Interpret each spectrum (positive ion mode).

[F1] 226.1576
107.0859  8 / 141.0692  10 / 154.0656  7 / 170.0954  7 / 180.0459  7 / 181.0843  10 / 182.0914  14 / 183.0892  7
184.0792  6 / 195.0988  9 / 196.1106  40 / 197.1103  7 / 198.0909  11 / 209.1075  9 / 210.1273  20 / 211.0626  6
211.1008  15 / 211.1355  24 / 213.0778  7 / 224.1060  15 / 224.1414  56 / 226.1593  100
Neutral losses: C4H8 to 170.0954. Low-mass fragments fit 141.0692 C11H9+, 107.0859 C8H11+. RT 262 s.

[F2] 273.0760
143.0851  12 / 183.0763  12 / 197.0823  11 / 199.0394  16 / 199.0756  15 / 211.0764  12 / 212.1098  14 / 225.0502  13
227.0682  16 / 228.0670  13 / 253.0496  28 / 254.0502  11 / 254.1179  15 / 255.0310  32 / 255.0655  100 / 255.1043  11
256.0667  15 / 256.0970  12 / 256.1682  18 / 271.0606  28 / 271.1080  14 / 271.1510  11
C15H13O5+; most likely C15H12O5 as [M+H]+. No structure assigned. RT 266 s.

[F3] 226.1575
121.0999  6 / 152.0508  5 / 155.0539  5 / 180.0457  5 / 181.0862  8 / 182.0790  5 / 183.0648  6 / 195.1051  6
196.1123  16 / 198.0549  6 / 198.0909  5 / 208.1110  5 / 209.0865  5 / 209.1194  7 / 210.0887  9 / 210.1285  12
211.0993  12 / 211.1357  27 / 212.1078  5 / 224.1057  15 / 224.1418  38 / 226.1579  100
No confident match or formula. RT 261 s.

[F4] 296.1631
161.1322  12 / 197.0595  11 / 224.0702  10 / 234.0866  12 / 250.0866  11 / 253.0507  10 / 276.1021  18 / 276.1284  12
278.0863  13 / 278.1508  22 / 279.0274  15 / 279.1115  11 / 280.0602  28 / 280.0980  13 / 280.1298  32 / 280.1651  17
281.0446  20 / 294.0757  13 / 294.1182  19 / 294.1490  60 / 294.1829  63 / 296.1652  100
Low-mass fragments fit 161.1322 C12H17+. RT 259 s.

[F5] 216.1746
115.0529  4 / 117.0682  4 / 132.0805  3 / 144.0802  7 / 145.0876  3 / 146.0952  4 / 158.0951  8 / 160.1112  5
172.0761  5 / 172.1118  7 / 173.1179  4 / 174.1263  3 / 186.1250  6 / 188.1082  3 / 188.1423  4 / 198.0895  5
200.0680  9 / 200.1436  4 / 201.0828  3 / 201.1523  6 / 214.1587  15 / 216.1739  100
C15H22N+; most likely C15H21N as [M+H]+. No structure assigned. RT 265 s.

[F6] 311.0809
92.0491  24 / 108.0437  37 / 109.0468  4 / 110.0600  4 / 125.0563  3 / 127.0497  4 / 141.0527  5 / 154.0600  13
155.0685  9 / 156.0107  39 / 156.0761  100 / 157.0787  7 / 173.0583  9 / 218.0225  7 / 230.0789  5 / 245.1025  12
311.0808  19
[M+H]+ of C12H14N4O4S, probably Sulfadimethoxine, COc1cc(NS(=O)(=O)c2ccc(N)cc2)nc(OC)n1. Class: Benzene and substituted derivatives. (p = 0.78). RT 262 s.
Peak assignments: 92.0491 C6H6N+ (piece *c1ccc(N)cc1); 108.0437 C6H6NO+; 154.0600 C6H8N3O2+ (piece *Nc1cc(OC)nc(OC)n1); 156.0107 C6H6NO2S+ (piece *S(=O)(=O)c1ccc(N)cc1); 156.0761 C6H10N3O2+ (piece *Nc1cc(OC)nc(OC)n1); 218.0225 C6H8N3O4S+ (piece *S(=O)(=O)Nc1cc(OC)nc(OC)n1); 245.1025 C12H13N4O2+; 311.0808 C12H15N4O4S+ (precursor)
Chance of each structure for C12H14N4O4S [M+H]+: Sulfadimethoxine, COc1cc(NS(=O)(=O)c2ccc(N)cc2)nc(OC)n1 (0.78); sulphamoprine, COc1cc(OC)nc(NS(=O)(=O)c2ccc(N)cc2)n1 (0.09); Sulfadoxine, COc1ncnc(NS(=O)(=O)c2ccc(N)cc2)c1OC (0.05); something else (0.08)

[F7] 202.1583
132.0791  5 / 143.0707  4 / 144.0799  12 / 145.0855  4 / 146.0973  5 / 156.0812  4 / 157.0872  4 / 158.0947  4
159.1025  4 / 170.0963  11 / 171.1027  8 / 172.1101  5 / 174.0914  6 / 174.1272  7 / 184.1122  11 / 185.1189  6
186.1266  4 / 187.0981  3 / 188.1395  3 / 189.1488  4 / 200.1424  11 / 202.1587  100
Ion formula probably C14H20N+. RT 261 s.

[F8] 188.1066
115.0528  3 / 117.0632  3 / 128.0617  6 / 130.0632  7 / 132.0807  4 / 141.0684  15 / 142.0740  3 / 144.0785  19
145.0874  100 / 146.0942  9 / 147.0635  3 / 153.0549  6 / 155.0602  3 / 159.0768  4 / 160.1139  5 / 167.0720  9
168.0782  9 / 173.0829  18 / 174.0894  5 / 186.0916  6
Ion formula probably C12H14NO+. This spectrum alone may not be enough to confirm it. RT 264 s.

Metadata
Source given for the study: food metagenome
Instrument: maXis
Preparation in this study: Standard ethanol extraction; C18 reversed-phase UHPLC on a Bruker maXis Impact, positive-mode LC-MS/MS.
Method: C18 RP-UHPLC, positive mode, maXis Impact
Material: black soil amendment
Extract: ethanol
Project: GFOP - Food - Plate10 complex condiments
